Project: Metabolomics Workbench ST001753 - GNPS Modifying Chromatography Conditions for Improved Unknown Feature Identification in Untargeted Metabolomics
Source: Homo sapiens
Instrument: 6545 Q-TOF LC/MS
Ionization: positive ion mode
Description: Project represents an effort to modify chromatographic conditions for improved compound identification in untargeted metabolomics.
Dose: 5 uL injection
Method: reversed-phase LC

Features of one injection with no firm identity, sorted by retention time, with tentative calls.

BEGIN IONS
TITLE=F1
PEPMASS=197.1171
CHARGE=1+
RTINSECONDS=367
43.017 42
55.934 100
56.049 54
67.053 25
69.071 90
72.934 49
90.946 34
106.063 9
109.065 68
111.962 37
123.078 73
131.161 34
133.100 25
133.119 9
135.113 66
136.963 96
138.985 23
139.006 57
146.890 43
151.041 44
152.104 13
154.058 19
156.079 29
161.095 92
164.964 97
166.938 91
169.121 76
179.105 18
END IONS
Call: Losses from the precursor: H2O to 179.105, CO to 169.121, 2 H2O to 161.095, CH2O2 + H2O to 133.100. Small ions: 43.017 C2H3O+. Formula: undetermined. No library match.

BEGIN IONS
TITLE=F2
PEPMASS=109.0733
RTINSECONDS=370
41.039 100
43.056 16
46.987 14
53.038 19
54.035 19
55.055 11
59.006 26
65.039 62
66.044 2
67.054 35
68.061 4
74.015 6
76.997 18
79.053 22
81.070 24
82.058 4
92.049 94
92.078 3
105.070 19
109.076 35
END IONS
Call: Small ions: 55.055 C4H7+, 41.039 C3H5+. Formula: undetermined. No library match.

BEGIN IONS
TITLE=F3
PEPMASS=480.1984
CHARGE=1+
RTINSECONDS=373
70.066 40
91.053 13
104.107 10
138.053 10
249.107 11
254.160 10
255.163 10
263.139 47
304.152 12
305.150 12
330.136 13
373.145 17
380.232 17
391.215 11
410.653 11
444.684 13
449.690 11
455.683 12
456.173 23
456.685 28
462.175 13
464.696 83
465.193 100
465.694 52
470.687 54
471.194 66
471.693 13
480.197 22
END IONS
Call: Small ions: 104.107 C5H14NO+. Formula: undetermined. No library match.

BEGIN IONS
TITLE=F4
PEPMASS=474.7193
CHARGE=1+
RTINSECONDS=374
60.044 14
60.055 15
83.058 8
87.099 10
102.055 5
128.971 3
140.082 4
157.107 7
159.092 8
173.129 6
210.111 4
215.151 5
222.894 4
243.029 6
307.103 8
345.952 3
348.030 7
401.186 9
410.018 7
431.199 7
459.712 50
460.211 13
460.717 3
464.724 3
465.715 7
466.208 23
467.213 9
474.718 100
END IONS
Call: Small ions: 102.055 C4H8NO2+, 60.044 C2H6NO+. Formula: undetermined. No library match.

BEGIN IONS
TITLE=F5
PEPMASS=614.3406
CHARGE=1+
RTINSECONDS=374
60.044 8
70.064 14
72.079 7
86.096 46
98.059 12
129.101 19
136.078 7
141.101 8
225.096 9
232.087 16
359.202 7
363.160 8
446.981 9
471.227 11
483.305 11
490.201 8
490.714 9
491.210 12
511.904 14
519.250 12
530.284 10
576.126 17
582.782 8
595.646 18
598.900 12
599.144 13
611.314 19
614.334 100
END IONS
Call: Small ions: 86.096 C5H12N+, 70.064 C4H8N+, 60.044 C2H6NO+. Formula: undetermined. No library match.

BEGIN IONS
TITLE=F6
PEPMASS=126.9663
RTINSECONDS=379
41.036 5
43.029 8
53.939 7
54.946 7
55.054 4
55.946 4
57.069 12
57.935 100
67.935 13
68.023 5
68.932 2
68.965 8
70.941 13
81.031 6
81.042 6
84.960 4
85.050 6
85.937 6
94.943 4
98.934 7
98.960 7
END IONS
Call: Reads as inorganic or metal-containing ion. Estimated probability 0.80.

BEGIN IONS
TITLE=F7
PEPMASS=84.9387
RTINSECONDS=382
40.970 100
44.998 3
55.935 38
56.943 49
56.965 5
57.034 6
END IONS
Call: Reads as inorganic or metal-containing ion. Estimated probability 0.80.

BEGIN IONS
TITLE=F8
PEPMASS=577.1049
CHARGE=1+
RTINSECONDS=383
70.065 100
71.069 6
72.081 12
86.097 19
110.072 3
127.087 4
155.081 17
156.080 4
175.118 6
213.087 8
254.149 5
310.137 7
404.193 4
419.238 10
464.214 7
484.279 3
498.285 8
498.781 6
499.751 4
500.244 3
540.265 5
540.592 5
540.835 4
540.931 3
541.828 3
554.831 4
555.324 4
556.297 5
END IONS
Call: Small ions: 86.097 C5H12N+, 72.081 C4H10N+, 70.065 C4H8N+. Formula: undetermined. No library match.

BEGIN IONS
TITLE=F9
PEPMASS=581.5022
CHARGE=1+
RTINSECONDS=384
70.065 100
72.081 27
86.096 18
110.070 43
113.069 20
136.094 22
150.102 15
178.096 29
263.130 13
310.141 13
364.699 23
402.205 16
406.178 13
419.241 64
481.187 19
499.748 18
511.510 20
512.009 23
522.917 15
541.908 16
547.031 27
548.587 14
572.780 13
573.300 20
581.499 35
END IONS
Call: Small ions: 86.096 C5H12N+, 72.081 C4H10N+, 70.065 C4H8N+. Formula: undetermined. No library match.

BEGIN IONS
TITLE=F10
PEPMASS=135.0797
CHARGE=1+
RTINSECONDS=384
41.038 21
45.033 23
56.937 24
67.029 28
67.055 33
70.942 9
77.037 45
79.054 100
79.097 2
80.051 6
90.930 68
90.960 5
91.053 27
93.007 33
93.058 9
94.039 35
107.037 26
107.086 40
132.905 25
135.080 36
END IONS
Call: Best ion formula, uncertain: C9H11O+. Much of the strong signal is not assigned to this ion.

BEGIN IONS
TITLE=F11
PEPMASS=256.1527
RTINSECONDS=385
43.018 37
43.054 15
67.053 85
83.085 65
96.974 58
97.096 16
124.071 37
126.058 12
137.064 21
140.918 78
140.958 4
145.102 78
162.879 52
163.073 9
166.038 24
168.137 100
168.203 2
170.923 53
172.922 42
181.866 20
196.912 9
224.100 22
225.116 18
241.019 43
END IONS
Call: Small ions: 83.085 C6H11+, 43.054 C3H7+, 43.018 C2H3O+. Formula: undetermined. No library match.

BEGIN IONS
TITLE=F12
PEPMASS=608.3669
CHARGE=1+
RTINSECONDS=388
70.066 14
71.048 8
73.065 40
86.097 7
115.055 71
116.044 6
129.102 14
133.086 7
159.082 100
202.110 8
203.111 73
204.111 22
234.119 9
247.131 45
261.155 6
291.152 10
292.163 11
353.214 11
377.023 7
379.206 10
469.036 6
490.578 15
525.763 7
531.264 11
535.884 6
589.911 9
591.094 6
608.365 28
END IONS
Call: Small ions: 115.055 C9H7+, 86.097 C5H12N+, 70.066 C4H8N+. Formula: undetermined. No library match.

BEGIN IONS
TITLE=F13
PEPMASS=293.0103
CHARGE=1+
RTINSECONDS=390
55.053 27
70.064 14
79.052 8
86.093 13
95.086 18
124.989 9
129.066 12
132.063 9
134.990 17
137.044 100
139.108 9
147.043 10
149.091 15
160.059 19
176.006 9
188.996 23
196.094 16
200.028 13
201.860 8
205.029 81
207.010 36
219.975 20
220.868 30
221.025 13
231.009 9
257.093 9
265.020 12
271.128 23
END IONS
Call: Losses from the precursor: C3H2O3 to 207.010. Small ions: 55.053 C4H7+. Formula: undetermined. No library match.

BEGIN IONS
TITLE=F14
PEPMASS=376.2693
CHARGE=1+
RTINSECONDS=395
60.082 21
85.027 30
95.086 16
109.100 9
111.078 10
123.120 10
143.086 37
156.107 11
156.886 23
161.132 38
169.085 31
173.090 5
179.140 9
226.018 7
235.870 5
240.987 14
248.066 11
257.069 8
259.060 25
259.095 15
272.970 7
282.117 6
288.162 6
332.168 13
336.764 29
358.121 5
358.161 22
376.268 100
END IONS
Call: Small ions: 143.086 C11H11+, 95.086 C7H11+. Formula candidates: C19H38NO6+ (29% of fragment height). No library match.

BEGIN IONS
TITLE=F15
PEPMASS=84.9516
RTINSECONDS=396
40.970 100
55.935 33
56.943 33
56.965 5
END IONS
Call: Reads as inorganic or metal-containing ion. Estimated probability 0.80.
